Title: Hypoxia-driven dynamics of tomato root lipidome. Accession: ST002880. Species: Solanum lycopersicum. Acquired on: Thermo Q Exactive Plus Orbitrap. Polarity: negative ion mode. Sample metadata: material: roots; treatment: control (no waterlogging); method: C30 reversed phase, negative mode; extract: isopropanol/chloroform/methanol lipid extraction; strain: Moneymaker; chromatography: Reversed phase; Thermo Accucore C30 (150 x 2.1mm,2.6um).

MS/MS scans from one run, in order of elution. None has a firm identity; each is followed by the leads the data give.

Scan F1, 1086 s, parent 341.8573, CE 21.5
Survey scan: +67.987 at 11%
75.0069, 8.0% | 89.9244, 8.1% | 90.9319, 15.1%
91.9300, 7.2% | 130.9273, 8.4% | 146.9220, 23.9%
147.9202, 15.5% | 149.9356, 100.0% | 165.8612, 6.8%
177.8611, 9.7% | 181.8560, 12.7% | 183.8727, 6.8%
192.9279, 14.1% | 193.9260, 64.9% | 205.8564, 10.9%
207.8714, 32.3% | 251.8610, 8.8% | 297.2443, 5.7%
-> Reads as inorganic or metal-containing ion.

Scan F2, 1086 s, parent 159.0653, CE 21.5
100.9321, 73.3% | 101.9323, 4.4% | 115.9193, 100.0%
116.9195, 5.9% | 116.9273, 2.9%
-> Reads as inorganic or metal-containing ion. The spectrum may be mixed.

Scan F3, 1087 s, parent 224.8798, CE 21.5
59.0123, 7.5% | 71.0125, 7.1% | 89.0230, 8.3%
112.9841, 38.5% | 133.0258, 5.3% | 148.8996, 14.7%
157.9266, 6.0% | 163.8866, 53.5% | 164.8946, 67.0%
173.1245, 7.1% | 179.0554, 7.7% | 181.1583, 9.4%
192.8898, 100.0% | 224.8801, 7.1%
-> Reads as inorganic or metal-containing ion.

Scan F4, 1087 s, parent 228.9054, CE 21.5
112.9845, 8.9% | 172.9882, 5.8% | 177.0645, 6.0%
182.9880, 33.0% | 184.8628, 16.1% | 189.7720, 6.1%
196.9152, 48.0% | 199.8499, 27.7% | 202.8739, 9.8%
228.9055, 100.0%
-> Reads as inorganic or metal-containing ion. The spectrum may be mixed.

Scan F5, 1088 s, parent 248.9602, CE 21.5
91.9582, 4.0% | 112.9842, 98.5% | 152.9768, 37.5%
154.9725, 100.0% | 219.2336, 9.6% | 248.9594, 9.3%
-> Reads as inorganic or metal-containing ion.

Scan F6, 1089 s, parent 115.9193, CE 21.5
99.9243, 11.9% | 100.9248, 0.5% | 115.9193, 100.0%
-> Reads as inorganic or metal-containing ion. This scan alone may not settle the call.

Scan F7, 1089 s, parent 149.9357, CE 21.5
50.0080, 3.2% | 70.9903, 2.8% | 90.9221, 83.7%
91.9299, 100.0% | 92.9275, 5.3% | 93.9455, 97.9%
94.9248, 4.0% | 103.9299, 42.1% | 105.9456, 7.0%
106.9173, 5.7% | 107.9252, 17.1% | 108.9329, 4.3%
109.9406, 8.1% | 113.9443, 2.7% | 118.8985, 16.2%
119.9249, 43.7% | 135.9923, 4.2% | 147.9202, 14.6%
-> Reads as inorganic or metal-containing ion.

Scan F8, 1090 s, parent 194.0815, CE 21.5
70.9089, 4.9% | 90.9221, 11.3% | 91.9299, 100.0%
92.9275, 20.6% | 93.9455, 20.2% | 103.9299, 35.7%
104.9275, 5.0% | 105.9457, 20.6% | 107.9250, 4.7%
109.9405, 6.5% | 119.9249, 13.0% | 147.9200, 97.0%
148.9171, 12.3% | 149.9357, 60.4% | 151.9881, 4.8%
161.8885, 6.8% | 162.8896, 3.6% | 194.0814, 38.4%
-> Reads as inorganic or metal-containing ion. The spectrum may be mixed.

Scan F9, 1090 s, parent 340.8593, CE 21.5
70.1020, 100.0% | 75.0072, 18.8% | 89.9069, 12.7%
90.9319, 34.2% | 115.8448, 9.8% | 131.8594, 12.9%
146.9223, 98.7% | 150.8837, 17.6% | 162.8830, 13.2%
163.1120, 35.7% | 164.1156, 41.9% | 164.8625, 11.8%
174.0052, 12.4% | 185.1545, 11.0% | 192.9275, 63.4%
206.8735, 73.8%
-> Reads as inorganic or metal-containing ion. The spectrum may be mixed.

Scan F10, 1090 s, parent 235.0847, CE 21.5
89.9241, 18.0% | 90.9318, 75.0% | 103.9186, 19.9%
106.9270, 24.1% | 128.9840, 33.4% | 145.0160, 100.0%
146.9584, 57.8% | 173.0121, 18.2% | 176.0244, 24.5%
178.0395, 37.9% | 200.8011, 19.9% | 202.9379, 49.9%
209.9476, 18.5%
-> Reads as inorganic or metal-containing ion. This scan alone may not settle the call.

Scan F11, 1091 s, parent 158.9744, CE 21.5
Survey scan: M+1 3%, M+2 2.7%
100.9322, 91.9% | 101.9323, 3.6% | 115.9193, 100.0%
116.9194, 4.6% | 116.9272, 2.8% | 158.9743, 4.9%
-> Reads as inorganic or metal-containing ion.

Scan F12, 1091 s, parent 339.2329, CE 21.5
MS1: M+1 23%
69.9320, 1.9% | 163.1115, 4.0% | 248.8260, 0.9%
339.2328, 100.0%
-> Ion formula probably C23H31O2-.

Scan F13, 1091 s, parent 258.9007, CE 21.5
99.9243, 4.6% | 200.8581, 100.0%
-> Reads as inorganic or metal-containing ion. This scan alone may not settle the call.

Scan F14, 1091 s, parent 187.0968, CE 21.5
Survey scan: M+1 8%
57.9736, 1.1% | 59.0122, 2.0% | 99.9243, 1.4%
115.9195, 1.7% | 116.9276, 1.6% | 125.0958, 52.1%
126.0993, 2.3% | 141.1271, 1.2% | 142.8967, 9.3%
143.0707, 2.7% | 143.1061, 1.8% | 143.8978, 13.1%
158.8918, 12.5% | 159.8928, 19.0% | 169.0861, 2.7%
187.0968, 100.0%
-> Reads as inorganic or metal-containing ion. This scan alone may not settle the call.

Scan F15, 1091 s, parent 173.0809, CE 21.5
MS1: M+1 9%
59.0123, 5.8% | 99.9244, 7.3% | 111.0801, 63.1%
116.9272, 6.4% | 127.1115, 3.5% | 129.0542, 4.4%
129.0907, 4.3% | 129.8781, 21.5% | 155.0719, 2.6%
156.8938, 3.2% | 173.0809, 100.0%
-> Reads as inorganic or metal-containing ion. This scan alone may not settle the call.

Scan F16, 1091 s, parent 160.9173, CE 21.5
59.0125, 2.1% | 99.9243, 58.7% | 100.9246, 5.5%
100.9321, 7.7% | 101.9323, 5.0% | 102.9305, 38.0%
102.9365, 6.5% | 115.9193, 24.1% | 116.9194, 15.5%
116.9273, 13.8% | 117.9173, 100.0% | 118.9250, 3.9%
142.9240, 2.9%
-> Reads as inorganic or metal-containing ion. The spectrum may be mixed.

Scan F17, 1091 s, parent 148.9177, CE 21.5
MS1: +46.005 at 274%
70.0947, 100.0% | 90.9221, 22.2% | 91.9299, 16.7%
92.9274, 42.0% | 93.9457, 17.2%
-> Reads as inorganic or metal-containing ion.

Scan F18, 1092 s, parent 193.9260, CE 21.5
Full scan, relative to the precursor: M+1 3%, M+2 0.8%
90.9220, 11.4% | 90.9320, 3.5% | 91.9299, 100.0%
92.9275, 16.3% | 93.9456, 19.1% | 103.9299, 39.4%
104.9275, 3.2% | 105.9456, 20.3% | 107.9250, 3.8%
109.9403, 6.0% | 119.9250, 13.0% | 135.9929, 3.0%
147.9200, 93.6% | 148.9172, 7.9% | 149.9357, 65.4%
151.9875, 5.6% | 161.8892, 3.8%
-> Reads as inorganic or metal-containing ion.

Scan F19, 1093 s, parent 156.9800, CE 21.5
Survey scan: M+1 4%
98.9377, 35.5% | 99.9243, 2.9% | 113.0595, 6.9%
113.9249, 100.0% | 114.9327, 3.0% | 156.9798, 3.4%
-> Reads as inorganic or metal-containing ion.

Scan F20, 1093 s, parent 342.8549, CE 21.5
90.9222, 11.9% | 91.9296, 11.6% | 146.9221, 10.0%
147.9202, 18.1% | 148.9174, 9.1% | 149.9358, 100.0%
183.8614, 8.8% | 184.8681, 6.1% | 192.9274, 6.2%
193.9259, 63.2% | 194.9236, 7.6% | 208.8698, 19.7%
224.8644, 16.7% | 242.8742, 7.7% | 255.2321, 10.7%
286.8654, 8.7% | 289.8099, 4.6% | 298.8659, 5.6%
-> Reads as inorganic or metal-containing ion.

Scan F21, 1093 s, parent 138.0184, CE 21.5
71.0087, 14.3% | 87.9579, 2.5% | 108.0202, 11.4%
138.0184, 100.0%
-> Reads as inorganic or metal-containing ion. This scan alone may not settle the call.

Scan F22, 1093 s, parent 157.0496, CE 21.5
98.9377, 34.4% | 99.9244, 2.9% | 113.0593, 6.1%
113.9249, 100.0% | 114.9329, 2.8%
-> Reads as inorganic or metal-containing ion. The spectrum may be mixed.

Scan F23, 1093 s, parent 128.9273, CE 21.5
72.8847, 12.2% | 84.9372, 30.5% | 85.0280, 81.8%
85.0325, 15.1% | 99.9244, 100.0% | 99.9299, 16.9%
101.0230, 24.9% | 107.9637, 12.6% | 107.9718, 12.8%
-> Reads as inorganic or metal-containing ion. This scan alone may not settle the call. The spectrum may be mixed.

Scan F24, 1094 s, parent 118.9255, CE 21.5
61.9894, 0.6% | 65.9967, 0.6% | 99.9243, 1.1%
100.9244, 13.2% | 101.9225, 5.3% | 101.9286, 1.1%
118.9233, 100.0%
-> Reads as inorganic or metal-containing ion. The spectrum may be mixed.

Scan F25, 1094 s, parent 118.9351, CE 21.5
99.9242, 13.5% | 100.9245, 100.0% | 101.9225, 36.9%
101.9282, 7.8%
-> Reads as inorganic or metal-containing ion. The spectrum may be mixed.
